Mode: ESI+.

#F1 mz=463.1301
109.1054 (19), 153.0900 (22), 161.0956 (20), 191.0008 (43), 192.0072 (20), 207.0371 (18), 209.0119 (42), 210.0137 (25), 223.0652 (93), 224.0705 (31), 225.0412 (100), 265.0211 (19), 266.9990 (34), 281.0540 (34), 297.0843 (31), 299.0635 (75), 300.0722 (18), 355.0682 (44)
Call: Unknown. It comes off at 6.6 min.

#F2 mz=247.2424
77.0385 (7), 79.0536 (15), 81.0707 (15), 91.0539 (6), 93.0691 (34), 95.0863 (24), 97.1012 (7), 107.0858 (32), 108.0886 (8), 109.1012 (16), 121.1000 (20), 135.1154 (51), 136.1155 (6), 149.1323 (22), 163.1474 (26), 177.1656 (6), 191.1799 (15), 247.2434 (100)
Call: The ion is C18H31+. Estimated probability 1.00. It comes off at 5.9 min.
Assigned peaks: 77.0385 = C6H5+; 79.0536 = C6H7+; 81.0707 = C6H9+; 91.0539 = C7H7+; 93.0691 = C7H9+; 95.0863 = C7H11+; 97.1012 = C7H13+; 107.0858 = C8H11+; 109.1012 = C8H13+; 149.1323 = C11H17+ loss of C7H14; 163.1474 = C12H19+ loss of C6H12; 191.1799 = C14H23+ loss of C4H8; 247.2434 = C18H31+ (precursor)

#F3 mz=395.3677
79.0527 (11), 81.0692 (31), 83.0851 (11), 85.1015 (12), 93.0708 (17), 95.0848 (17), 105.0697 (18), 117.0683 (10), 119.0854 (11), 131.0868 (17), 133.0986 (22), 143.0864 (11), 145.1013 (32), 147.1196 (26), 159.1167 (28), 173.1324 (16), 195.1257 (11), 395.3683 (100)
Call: Ion formula probably C29H47+. It comes off at 6.5 min.

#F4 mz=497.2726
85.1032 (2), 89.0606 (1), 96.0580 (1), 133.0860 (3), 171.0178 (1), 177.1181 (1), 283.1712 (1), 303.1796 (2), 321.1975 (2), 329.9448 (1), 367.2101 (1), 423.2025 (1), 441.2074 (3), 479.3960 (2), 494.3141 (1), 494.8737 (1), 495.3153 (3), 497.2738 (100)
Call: Ion formula probably C24H42NaO9+. This ion alone may not settle the call. It comes off at 6.5 min.

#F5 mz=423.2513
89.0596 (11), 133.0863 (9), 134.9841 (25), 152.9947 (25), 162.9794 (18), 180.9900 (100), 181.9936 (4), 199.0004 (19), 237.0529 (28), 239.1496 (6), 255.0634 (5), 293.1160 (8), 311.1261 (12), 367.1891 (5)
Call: [M+H]+ of C20H39O7P, probably dibutyl 2-dibutoxyphosphorylbutanedioate, CCCCOC(=O)CC(C(=O)OCCCC)P(=O)(OCCCC)OCCCC. Estimated probability 0.76. It comes off at 6.3 min.
Candidates for C20H39O7P [M+H]+, with the chance of each: dibutyl 2-dibutoxyphosphorylbutanedioate, CCCCOC(=O)CC(C(=O)OCCCC)P(=O)(OCCCC)OCCCC (0.76); not listed (0.24)
Assigned peaks: 89.0596 = C4H9O2+; 133.0863 = C6H13O3+; 134.9841 = C3H4O4P+; 152.9947 = C3H6O5P+; 162.9794 = C4H4O5P+; 180.9900 = C4H6O6P+; 199.0004 = C4H8O7P+; 237.0529 = C8H14O6P+; 255.0634 = C8H16O7P+; 293.1160 = C12H22O6P+; 311.1261 = C12H24O7P+; 367.1891 = C16H32O7P+ loss of C4H8

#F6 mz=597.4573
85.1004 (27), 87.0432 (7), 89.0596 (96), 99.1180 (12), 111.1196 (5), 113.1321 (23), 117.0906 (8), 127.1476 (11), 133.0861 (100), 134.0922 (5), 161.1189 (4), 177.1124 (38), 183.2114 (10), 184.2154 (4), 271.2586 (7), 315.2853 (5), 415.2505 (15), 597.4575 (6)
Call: Likely formula C31H64O10 ([M+H]+, ion C31H65O10+). Likely class: Organooxygen compounds. Estimated probability 0.81. It comes off at 6.1 min.
Candidates for C31H64O10 [M+H]+, with the chance of each: CCCCCCCCCCCCCOCCOCCOCCOCCOCCOCCOCCOCCOCCO (0.35); CCCCCCCCCCC(C)COCCOCCOCCOCCOCCOCCOCCOCCOCCO (0.04); CC(C)CCCCCCCCCCOCCOCCOCCOCCOCCOCCOCCOCCOCCO (0.04); CCCCCCCC(CCCCC)OCCOCCOCCOCCOCCOCCOCCOCCOCCO (0.03); not listed (0.54)
Assigned peaks: 85.1004 = C6H13+; 87.0432 = C4H7O2+; 89.0596 = C4H9O2+; 113.1321 = C8H17+; 117.0906 = C6H13O2+; 127.1476 = C9H19+; 133.0861 = C6H13O3+; 177.1124 = C8H17O4+; 183.2114 = C13H27+; 597.4575 = C31H65O10+ (precursor)

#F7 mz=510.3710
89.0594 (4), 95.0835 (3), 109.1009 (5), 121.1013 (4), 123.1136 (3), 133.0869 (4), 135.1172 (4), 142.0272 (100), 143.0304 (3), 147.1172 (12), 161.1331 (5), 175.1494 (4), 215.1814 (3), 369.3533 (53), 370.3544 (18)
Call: Likely CC(C)CCCC(C)C1CCC2C3CC=C4CC(OP(=O)(O)OCCN)CCC4(C)C3CCC12C or a close isomer (C29H52NO4P, [M+H]+). Estimated probability 0.76. It comes off at 6.5 min.
Candidates for C29H52NO4P [M+H]+, with the chance of each: CC(C)CCCC(C)C1CCC2C3CC=C4CC(OP(=O)(O)OCCN)CCC4(C)C3CCC12C (0.35); not listed (0.65)
Assigned peaks: 109.1009 = C8H13+; 135.1172 = C10H15+; 142.0272 = C2H9NO4P+; 147.1172 = C11H15+; 161.1331 = C12H17+; 369.3533 = C27H45+

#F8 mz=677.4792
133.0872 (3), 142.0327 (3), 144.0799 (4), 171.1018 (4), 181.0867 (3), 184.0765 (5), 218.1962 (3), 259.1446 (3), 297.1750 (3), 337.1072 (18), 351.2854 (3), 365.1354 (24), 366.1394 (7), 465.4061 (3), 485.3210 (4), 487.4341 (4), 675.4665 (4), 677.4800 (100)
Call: Fragments with one fitting formula: 171.1018 C9H15O3+. It comes off at 6.6 min.

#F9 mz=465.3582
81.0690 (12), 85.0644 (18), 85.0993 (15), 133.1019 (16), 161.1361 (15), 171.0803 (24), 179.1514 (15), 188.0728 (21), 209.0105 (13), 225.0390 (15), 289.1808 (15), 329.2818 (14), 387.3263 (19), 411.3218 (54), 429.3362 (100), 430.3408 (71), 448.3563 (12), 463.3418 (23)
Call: Ion formula probably C28H49O5+. It comes off at 6.6 min.

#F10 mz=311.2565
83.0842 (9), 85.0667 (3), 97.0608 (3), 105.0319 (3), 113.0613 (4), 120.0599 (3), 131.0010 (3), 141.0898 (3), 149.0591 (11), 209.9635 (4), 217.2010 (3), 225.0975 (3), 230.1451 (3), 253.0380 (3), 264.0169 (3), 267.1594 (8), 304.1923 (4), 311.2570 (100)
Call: The ion is C17H36NaO3+. This ion alone may not settle the call. It comes off at 6.5 min.

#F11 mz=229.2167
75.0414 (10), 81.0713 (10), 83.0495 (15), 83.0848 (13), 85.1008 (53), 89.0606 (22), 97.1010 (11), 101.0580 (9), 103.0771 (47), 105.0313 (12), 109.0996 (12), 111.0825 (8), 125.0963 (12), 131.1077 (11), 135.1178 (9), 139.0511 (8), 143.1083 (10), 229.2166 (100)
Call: The ion is C14H29O2+. This scan alone may not settle the call. It comes off at 6.5 min.

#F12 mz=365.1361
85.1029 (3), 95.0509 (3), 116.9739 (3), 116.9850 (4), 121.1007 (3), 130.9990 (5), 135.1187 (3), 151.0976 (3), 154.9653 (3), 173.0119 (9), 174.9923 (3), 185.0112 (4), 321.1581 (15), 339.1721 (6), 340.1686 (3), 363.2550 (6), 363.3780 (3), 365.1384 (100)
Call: The ion is C20H22NaO5+. This ion alone may not settle the call. It comes off at 6.5 min.

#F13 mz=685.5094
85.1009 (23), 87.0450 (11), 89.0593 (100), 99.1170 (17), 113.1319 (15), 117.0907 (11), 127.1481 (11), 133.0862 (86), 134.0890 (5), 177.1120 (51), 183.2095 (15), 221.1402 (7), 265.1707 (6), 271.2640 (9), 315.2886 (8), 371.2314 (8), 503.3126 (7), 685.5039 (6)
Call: Tentatively CCCCCCCCCCCCCOCCOCCOCCOCCOCCOCCOCCOCCOCCOCCOCCO or a related isomer (C35H72O12, [M+H]+). Likely class: Organooxygen compounds. Estimated probability 0.51. It comes off at 6.2 min.
Candidates for C35H72O12 [M+H]+, with the chance of each: CCCCCCCCCCCCCOCCOCCOCCOCCOCCOCCOCCOCCOCCOCCOCCO (0.37); CC(C)CCCCCCCCCCOCCOCCOCCOCCOCCOCCOCCOCCOCCOCCOCCO (0.04); not listed (0.59)
Assigned peaks: 85.1009 = C6H13+; 87.0450 = C4H7O2+; 89.0593 = C4H9O2+; 99.1170 = C7H15+; 113.1319 = C8H17+; 117.0907 = C6H13O2+; 127.1481 = C9H19+; 133.0862 = C6H13O3+; 177.1120 = C8H17O4+; 271.2640 = C17H35O2+; 315.2886 = C19H39O3+; 685.5039 = C35H73O12+ (precursor)

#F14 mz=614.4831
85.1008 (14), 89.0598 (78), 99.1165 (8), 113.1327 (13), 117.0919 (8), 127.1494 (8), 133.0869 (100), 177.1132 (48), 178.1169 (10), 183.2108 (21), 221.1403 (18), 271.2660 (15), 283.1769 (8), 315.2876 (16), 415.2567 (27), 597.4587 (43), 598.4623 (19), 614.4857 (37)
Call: Tentatively CCCCCCCCCCCCCOCCOCCOCCOCCOCCOCCOCCOCCOCCO or a related isomer (C31H64O10, [M+NH4]+). Likely class: Organooxygen compounds. Estimated probability 0.51. It comes off at 6.3 min.
Candidates for C31H64O10 [M+NH4]+, with the chance of each: CCCCCCCCCCCCCOCCOCCOCCOCCOCCOCCOCCOCCOCCO (0.37); CC(C)CCCCCCCCCCOCCOCCOCCOCCOCCOCCOCCOCCOCCO (0.06); CCCCCCCCCCC(C)COCCOCCOCCOCCOCCOCCOCCOCCOCCO (0.04); not listed (0.53)
Assigned peaks: 85.1008 = C6H13+; 89.0598 = C4H9O2+; 99.1165 = C7H15+; 113.1327 = C8H17+; 117.0919 = C6H13O2+; 133.0869 = C6H13O3+; 177.1132 = C8H17O4+; 183.2108 = C13H27+; 221.1403 = C13H19NO2+•; 597.4587 = C31H65O10+ loss of NH3; 614.4857 = C31H68NO10+ (precursor)

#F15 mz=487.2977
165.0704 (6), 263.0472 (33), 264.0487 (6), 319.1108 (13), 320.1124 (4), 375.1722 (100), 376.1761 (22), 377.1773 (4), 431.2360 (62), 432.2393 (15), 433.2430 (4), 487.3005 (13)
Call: [M+H]+ of C29H43O4P; best candidate, uncertain: CC(C)(C)c1cc2c(c(C(C)(C)C)c1)OP(=O)(O)Oc1c(cc(C(C)(C)C)cc1C(C)(C)C)C2. Likely class: Organic phosphoric acids and derivatives. Estimated probability 0.55. It comes off at 6.7 min.
Candidates for C29H43O4P [M+H]+, with the chance of each: CC(C)(C)c1cc2c(c(C(C)(C)C)c1)OP(=O)(O)Oc1c(cc(C(C)(C)C)cc1C(C)(C)C)C2 (0.55); COP1(=O)Oc2c(cc(C(C)(C)C)cc2C(C)(C)C)-c2cc(C(C)(C)C)cc(C(C)(C)C)c2O1 (0.03); CC(C)(C)c1cc(C(C)(C)C)c2cc1Cc1cc(c(C(C)(C)C)cc1C(C)(C)C)OP(=O)(O)O2 (0.03); not listed (0.39)
Assigned peaks: 165.0704 = C13H9+; 263.0472 = C13H12O4P+; 319.1108 = C17H20O4P+; 375.1722 = C21H28O4P+; 431.2360 = C25H36O4P+ loss of C4H8; 487.3005 = C29H44O4P+ (precursor)

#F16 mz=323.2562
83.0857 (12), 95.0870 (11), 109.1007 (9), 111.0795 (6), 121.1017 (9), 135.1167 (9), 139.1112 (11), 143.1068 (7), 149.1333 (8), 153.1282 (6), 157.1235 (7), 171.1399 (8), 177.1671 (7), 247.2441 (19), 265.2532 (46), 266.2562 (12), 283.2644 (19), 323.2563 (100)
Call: Ion formula probably C18H36NaO3+. Estimated probability 0.85. It comes off at 5.9 min.
Assigned peaks: 83.0857 = C6H11+; 109.1007 = C8H13+; 121.1017 = C9H13+; 135.1167 = C10H15+; 139.1112 = C9H15O+; 143.1068 = C8H15O2+; 149.1333 = C11H17+; 153.1282 = C10H17O+; 265.2532 = C18H33O+ loss of H3NaO2; 283.2644 = C18H35O2+ loss of HNaO; 323.2563 = C18H36NaO3+ (precursor)

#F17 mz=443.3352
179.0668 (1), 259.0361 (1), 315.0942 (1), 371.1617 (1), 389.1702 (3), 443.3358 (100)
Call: The ion is C23H48NaO6+. This ion alone may not settle the call. It comes off at 6.3 min.

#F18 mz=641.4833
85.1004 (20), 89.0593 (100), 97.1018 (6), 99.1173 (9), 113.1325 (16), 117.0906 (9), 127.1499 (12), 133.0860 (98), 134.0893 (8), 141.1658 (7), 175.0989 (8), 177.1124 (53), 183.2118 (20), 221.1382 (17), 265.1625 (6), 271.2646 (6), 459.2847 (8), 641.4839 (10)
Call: Tentatively C13-Alcohol-10-ethoxylate, CCCCCCCCCCCCCOCCOCCOCCOCCOCCOCCOCCOCCOCCOCCO or a related isomer (C33H68O11, [M+H]+). Likely class: Organooxygen compounds. Estimated probability 0.51. It comes off at 6.2 min.
Candidates for C33H68O11 [M+H]+, with the chance of each: C13-Alcohol-10-ethoxylate, CCCCCCCCCCCCCOCCOCCOCCOCCOCCOCCOCCOCCOCCOCCO (0.34); CC(C)CCCCCCCCCCOCCOCCOCCOCCOCCOCCOCCOCCOCCOCCO (0.03); not listed (0.63)
Assigned peaks: 85.1004 = C6H13+; 89.0593 = C4H9O2+; 97.1018 = C7H13+; 99.1173 = C7H15+; 113.1325 = C8H17+; 117.0906 = C6H13O2+; 133.0860 = C6H13O3+; 177.1124 = C8H17O4+; 183.2118 = C13H27+; 221.1382 = C10H21O5+; 641.4839 = C33H69O11+ (precursor)

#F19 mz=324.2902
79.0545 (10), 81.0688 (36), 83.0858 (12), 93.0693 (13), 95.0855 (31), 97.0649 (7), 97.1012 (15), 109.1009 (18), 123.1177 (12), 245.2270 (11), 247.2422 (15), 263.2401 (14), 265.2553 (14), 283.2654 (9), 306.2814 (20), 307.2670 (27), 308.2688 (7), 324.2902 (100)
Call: The ion is C20H38NO2+. It comes off at 6.0 min.

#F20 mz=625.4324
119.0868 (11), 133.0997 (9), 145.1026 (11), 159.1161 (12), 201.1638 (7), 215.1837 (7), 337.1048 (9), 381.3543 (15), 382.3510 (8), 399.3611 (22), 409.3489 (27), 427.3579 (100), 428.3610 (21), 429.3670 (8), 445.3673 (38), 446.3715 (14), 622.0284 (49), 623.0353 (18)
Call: Losses from the precursor: C6H12O6 to 445.3673. It comes off at 6.4 min.

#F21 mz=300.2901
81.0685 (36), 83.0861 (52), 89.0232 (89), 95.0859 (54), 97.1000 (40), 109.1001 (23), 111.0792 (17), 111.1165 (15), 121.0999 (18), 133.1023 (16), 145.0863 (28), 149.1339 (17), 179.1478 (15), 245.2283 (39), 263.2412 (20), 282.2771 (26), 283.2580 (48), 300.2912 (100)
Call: The ion is C18H38NO2+. It comes off at 6.2 min.

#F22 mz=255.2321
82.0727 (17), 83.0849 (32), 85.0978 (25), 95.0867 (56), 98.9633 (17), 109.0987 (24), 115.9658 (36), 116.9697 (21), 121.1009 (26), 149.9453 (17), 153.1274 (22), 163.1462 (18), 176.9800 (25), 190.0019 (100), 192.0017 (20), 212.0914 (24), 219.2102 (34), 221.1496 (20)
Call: The ion is C16H31O2+. Much of the strong signal is not assigned to this ion. It comes off at 6.7 min.

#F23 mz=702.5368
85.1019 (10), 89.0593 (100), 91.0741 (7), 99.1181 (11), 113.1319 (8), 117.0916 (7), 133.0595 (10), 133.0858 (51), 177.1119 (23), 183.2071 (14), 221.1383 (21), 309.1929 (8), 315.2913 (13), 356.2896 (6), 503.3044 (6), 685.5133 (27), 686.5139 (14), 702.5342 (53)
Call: Tentatively CCCCCCCCCCCCCOCCOCCOCCOCCOCCOCCOCCOCCOCCOCCOCCO or a related isomer (C35H72O12, [M+NH4]+). Likely class: Organooxygen compounds. Estimated probability 0.51. It comes off at 6.3 min.
Candidates for C35H72O12 [M+NH4]+, with the chance of each: CCCCCCCCCCCCCOCCOCCOCCOCCOCCOCCOCCOCCOCCOCCOCCO (0.41); CC(C)CCCCCCCCCCOCCOCCOCCOCCOCCOCCOCCOCCOCCOCCOCCO (0.07); not listed (0.52)
Assigned peaks: 85.1019 = C6H13+; 89.0593 = C4H9O2+; 113.1319 = C8H17+; 117.0916 = C6H13O2+; 133.0858 = C6H13O3+; 177.1119 = C8H17O4+; 221.1383 = C10H21O5+; 315.2913 = C22H37N+•; 702.5342 = C35H76NO12+ (precursor)

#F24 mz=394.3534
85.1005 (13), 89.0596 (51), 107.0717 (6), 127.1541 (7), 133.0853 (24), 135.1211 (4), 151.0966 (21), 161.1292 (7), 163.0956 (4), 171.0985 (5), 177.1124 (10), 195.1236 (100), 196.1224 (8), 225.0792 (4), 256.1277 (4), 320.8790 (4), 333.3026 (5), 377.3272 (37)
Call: Likely formula C21H44O5 ([M+NH4]+, ion C21H48NO5+). Likely class: Organooxygen compounds. This scan alone may not settle the call. Estimated probability 0.91. It comes off at 6.4 min.
Candidates for C21H44O5 [M+NH4]+, with the chance of each: 2-[2-[2-(2-tridecoxyethoxy)ethoxy]ethoxy]ethanol, CCCCCCCCCCCCCOCCOCCOCCOCCO (0.12); 2-[2-[2-(2-tridecan-7-yloxyethoxy)ethoxy]ethoxy]ethanol, CCCCCCC(CCCCCC)OCCOCCOCCOCCO (0.06); CCCCCCCCCCCC(C)OCCOCCOCCOCCO (in silico) (0.04); not listed (0.78)
Assigned peaks: 85.1005 = C6H13+; 151.0966 = C6H15O4+; 195.1236 = C8H19O5+; 377.3272 = C21H45O5+ loss of NH3

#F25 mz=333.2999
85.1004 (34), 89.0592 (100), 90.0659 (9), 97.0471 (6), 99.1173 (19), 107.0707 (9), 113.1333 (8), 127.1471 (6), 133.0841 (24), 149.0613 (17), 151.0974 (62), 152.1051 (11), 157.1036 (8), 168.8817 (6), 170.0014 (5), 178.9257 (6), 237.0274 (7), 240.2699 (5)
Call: Likely formula C19H40O4 ([M+H]+, ion C19H41O4+). This scan alone may not settle the call. Estimated probability 0.85. It comes off at 6.3 min.
Candidates for C19H40O4 [M+H]+, with the chance of each: 2-[2-(2-tridecoxyethoxy)ethoxy]ethanol, CCCCCCCCCCCCCOCCOCCOCCO (0.35); not listed (0.65)
Assigned peaks: 85.1004 = C6H13+; 99.1173 = C7H15+; 107.0707 = C4H11O3+; 113.1333 = C8H17+; 151.0974 = C6H15O4+

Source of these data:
Species: Homo sapiens
Acquired on: maXis
Study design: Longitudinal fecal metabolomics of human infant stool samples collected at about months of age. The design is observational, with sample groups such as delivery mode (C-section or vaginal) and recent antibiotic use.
Preparation in this study: Stool extracted with ethanol/methanol, diluted 2x, injected in 50% MeOH. Bruker maXis Impact, C18 reversed-phase UHPLC, positive-mode LC-MS/MS.
Material: stool
Extract: 90% EtOH
Treatment: antibiotic use within <6 months
Clinical group: vaginal birth
Study: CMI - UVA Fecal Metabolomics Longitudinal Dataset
